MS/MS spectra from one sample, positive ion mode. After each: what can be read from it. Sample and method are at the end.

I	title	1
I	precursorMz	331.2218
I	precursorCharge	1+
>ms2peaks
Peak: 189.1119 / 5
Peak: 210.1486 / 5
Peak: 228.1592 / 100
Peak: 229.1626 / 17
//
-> Formula candidates: C16H31N2O5+ 0.63. If right, neutral C16H30N2O5, [M+H]+. If C16H31N2O5+: fragments: 228.1592 C12H22NO3+, 210.1486 C12H20NO2+, 189.1119 C9H17O4+. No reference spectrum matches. Observed at 121 s.

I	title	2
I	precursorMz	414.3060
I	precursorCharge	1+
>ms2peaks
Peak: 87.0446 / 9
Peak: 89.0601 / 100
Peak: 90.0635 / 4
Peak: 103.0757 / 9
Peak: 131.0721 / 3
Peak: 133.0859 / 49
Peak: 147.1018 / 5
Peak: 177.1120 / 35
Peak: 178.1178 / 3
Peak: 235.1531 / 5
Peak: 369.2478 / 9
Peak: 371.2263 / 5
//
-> Fragments with one fitting formula: 147.1018 C7H15O3+, 103.0757 C5H11O2+, 89.0601 C4H9O2+, 87.0446 C4H7O2+. No confident formula. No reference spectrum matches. Observed at 157 s.

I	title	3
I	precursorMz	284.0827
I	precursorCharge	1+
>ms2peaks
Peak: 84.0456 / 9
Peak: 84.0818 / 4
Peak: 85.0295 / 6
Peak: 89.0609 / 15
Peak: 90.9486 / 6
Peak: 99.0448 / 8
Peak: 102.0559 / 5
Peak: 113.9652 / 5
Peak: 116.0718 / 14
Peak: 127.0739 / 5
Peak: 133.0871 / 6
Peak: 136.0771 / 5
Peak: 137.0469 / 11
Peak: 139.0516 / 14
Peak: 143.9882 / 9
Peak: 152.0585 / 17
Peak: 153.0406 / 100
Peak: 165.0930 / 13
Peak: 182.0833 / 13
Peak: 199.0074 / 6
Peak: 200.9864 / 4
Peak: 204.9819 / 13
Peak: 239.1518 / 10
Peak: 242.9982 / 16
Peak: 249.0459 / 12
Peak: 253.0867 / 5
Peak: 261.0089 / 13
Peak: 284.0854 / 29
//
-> Losses from the precursor: H2O + NH3 to 249.0459. No confident formula. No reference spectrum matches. Observed at 34 s.

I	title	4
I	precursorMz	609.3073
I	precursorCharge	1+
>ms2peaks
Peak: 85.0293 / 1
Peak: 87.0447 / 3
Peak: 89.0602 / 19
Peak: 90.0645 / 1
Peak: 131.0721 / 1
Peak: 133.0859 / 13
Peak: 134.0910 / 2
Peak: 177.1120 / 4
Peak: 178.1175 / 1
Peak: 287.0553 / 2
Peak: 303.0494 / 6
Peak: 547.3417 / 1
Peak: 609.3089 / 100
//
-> Likely formula C26H50O14 ([M+Na]+, ion C26H50NaO14+). Another ion of the same compound would help confirm this. Observed at 145 s.
Peak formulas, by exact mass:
  85.0293 C4H5O2+
  87.0447 C4H7O2+
  89.0602 C4H9O2+
  287.0553 C15H11O6+
  609.3089 C26H50NaO14+ (precursor)

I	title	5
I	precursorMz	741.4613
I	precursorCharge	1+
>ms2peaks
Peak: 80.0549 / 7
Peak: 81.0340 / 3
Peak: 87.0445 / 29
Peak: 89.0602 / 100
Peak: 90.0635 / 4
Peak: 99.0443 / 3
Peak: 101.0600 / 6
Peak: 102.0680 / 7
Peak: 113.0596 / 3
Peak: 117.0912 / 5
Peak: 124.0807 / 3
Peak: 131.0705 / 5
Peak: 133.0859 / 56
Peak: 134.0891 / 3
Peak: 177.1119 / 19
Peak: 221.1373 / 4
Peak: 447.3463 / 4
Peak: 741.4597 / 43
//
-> Fragments with one fitting formula: 131.0705 C6H11O3+, 101.0600 C5H9O2+, 89.0602 C4H9O2+, 87.0445 C4H7O2+. Formula candidates: C36H69O15+ 0.48. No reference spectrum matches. Observed at 221 s.

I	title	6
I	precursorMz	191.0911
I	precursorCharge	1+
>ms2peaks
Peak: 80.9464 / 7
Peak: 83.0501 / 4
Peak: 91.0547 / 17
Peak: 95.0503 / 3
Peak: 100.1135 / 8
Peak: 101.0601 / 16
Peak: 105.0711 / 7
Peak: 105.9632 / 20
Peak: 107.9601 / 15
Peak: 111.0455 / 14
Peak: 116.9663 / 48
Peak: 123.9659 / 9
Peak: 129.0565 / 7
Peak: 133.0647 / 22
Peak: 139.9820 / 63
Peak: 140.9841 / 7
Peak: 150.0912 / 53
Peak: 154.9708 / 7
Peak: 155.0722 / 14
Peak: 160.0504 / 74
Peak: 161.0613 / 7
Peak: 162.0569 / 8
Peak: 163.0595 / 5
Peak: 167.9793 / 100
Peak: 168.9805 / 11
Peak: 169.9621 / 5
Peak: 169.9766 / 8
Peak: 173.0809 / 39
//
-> Likely formula C8H14O5 ([M+H]+, ion C8H15O5+). Some main peaks are unassigned, so the spectrum may be mixed. Observed at 90 s.

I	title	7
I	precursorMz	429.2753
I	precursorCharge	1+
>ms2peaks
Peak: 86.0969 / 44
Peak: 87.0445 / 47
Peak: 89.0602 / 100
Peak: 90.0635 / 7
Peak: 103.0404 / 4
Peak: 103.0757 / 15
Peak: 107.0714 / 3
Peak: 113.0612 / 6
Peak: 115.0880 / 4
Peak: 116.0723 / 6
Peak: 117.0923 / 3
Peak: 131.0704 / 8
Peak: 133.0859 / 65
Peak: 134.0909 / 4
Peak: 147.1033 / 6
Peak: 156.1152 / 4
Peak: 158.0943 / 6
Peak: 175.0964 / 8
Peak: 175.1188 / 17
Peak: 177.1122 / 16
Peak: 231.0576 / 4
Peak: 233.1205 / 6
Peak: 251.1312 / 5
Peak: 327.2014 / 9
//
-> Fragments with one fitting formula: 131.0704 C6H11O3+, 103.0757 C5H11O2+, 89.0602 C4H9O2+, 87.0445 C4H7O2+, 86.0969 C5H12N+. No confident formula. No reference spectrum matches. Observed at 143 s.

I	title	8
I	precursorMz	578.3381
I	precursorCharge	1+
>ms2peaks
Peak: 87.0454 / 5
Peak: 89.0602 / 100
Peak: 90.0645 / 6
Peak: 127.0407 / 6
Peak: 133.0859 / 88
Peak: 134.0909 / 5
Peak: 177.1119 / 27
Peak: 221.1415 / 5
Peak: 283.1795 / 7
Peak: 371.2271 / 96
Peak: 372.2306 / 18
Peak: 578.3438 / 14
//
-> Fragments with one fitting formula: 89.0602 C4H9O2+. No confident formula. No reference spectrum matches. Observed at 116 s.

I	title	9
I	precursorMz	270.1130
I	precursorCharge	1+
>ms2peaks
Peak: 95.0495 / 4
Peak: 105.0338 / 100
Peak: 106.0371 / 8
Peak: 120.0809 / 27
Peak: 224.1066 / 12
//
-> [M+H]+ of C16H15NO3, probably N-Benzoyl-l-phenylalanine, O=C(NC(Cc1ccccc1)C(=O)O)c1ccccc1. Observed at 222 s.
Chance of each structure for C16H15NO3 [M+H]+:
  N-Benzoyl-l-phenylalanine, O=C(NC(Cc1ccccc1)C(=O)O)c1ccccc1, p=85%
  not listed, p=15%
Peak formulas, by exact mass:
  105.0338 C7H5O+ benzoyl
  120.0809 C8H10N+ phenylalanine immonium
  224.1066 C15H14NO+ (loss of CH2O2)

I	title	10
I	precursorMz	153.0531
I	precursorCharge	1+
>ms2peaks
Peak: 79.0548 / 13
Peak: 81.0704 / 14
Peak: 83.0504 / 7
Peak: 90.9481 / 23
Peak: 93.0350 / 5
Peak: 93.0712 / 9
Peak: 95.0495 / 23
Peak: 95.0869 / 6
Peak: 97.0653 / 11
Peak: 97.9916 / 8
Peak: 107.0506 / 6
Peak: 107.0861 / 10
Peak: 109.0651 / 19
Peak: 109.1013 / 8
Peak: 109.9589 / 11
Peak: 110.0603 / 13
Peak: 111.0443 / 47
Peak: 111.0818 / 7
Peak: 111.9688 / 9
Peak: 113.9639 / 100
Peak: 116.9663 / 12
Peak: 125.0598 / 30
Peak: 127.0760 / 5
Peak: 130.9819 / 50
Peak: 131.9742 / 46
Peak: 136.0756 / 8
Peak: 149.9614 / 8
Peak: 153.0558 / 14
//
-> Composition C8H9O3+; not identified further. Some main peaks are unassigned, so the spectrum may be mixed. Observed at 49 s.

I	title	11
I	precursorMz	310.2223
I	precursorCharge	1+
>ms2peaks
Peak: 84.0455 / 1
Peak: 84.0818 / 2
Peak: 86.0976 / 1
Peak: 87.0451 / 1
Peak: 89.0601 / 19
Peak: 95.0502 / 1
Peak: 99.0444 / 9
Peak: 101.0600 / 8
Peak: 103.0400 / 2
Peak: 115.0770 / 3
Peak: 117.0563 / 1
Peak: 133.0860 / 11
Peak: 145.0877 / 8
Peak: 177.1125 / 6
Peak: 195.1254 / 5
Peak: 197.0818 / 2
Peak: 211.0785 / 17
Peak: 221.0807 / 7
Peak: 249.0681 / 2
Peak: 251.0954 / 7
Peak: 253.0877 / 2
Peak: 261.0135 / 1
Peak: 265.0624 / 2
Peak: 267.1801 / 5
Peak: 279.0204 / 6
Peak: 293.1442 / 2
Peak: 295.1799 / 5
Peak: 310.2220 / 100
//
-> Ion formula probably C14H32NO6+. Another ion of the same compound would help confirm this. Observed at 114 s.
Peak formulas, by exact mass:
  84.0455 C4H6NO+
  84.0818 C5H10N+
  86.0976 C5H12N+
  87.0451 C4H7O2+
  89.0601 C4H9O2+
  95.0502 C6H7O+
  99.0444 C5H7O2+
  101.0600 C5H9O2+
  103.0400 C4H7O3+
  195.1254 C11H17NO2+•
  267.1801 C12H27O6+ (loss of C2H5N)
  310.2220 C14H32NO6+ (precursor)

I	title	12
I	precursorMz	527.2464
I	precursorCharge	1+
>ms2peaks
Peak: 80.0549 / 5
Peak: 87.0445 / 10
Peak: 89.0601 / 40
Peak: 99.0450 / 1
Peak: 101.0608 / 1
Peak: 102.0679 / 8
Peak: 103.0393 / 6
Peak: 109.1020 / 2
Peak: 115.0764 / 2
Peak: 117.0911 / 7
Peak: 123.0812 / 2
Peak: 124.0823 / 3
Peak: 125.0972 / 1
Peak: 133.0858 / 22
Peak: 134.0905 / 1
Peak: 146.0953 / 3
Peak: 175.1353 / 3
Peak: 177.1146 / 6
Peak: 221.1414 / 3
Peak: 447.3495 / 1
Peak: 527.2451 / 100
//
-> Ion formula probably C24H40NaO11+. Observed at 231 s.
Peak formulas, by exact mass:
  87.0445 C4H7O2+
  89.0601 C4H9O2+
  103.0393 C4H7O3+
  109.1020 C8H13+
  115.0764 C6H11O2+
  117.0911 C6H13O2+
  123.0812 C8H11O+
  527.2451 C24H40NaO11+ (precursor)

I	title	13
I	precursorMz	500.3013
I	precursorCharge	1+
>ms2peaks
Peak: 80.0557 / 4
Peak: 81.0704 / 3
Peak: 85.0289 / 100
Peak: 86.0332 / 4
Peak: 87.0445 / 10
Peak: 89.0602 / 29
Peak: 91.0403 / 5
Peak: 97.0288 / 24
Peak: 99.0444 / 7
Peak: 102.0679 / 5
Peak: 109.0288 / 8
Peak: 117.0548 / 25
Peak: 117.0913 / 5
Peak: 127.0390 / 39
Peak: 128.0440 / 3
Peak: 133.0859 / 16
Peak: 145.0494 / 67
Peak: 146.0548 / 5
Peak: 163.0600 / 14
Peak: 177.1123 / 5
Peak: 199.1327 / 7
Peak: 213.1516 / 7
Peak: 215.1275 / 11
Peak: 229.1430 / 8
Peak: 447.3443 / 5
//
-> Fragments with one fitting formula: 127.0390 C6H7O3+, 117.0548 C5H9O3+, 109.0288 C6H5O2+, 99.0444 C5H7O2+, 97.0288 C5H5O2+, 89.0602 C4H9O2+, 87.0445 C4H7O2+, 85.0289 C4H5O2+. Formula candidates: C29H42NO6+ 0.29. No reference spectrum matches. Observed at 227 s.

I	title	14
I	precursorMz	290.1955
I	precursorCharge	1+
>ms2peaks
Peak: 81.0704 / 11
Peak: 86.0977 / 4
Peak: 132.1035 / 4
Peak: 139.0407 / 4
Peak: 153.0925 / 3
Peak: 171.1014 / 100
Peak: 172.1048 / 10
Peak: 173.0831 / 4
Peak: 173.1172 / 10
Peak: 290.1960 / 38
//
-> Ion formula probably C14H28NO5+. The call may need more than this one scan. Observed at 44 s.
Chance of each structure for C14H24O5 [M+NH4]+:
  dibutyl oxolane-2,5-dicarboxylate, CCCCOC(=O)C1CCC(C(=O)OCCCC)O1, p=31%
  bis(2-methylpropyl) oxolane-2,5-dicarboxylate, CC(C)COC(=O)C1CCC(C(=O)OCC(C)C)O1, p=6%
  dibutyl oxolane-2,3-dicarboxylate, CCCCOC(=O)C1CCOC1C(=O)OCCCC, p=3%
  not listed, p=60%
Peak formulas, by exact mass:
  81.0704 C6H9+
  171.1014 C9H15O3+
  173.1172 C9H17O3+
  290.1960 C14H28NO5+ (precursor)

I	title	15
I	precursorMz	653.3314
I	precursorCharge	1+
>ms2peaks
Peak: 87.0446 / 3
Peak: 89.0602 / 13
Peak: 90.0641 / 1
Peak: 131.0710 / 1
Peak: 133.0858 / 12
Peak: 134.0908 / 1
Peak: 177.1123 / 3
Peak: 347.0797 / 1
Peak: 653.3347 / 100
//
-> Fragments with one fitting formula: 131.0710 C6H11O3+, 89.0602 C4H9O2+, 87.0446 C4H7O2+. No confident formula. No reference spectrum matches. Observed at 150 s.

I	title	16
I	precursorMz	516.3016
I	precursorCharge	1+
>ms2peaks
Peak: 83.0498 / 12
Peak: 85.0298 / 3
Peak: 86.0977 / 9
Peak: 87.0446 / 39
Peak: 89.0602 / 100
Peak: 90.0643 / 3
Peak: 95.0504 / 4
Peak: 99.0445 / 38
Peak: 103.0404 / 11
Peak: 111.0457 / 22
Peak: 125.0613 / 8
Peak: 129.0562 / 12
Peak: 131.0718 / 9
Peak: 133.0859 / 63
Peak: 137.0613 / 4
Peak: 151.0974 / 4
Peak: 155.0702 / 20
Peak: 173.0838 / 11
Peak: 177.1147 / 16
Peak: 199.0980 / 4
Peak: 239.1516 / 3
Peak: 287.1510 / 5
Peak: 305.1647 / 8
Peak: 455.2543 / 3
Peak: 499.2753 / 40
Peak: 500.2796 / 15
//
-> Ion formula probably C22H46NO12+. Observed at 135 s.
Chance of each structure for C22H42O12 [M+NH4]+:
  OCCOCCOCCOCCOC1COC2C(OCCOCCOCCOCCO)COC12, p=28%
  O=C(CCCCC(=O)OCCOCCOCCOCCO)OCCOCCOCCOCCO, p=6%
  OCCOCCOCCOCCOCCOC1COC2C(OCCOCCOCCO)COC12 (in silico), p=3%
  not listed, p=63%
Peak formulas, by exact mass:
  83.0498 C5H7O+
  87.0446 C4H7O2+
  89.0602 C4H9O2+
  99.0445 C5H7O2+
  155.0702 C8H11O3+
  173.0838 C11H11NO+•
  499.2753 C22H43O12+ (loss of NH3)

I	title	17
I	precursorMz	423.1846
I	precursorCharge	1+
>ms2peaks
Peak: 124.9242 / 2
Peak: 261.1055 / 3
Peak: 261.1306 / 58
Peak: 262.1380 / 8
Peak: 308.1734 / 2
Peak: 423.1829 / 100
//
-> Formula candidates: C23H27N4O2S+ 0.22. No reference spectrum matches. Observed at 41 s.

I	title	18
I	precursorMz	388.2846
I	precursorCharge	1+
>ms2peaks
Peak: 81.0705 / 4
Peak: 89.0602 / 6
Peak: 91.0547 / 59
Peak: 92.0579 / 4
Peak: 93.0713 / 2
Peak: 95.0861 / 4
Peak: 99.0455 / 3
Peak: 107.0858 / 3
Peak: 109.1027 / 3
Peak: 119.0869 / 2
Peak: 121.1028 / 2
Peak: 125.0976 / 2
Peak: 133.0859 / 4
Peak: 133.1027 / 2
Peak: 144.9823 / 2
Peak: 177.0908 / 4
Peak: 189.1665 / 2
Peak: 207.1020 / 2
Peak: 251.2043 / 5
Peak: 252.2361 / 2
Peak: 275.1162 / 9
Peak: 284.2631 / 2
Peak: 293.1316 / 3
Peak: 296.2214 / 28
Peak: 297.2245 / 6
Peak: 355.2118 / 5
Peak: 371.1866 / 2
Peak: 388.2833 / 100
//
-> Ion formula probably C24H38NO3+. The call may need more than this one scan. Observed at 222 s.
Peak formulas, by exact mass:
  81.0705 C6H9+
  91.0547 C7H7+
  95.0861 C7H11+
  107.0858 C8H11+
  177.0908 C11H13O2+
  296.2214 C17H30NO3+ (loss of C7H8)
  388.2833 C24H38NO3+ (precursor)

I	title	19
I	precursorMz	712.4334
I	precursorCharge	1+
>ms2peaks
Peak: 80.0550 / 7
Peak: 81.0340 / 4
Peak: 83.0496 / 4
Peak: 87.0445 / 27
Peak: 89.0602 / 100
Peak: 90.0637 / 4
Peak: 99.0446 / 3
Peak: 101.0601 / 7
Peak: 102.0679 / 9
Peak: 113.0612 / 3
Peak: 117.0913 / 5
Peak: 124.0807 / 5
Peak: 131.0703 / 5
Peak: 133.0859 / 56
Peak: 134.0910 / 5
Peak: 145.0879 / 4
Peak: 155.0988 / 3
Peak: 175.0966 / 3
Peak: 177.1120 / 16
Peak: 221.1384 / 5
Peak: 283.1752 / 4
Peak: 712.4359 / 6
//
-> Fragments with one fitting formula: 101.0601 C5H9O2+, 89.0602 C4H9O2+, 87.0445 C4H7O2+. No confident formula. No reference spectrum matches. Observed at 223 s.

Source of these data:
Listed for the study as a whole: Homo sapiens, environmental samples
Acquired on: Orbitrap (Q-Exactive)
Study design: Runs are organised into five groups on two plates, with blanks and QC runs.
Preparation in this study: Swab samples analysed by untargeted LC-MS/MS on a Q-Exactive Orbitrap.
Sample: material: swab
MassIVE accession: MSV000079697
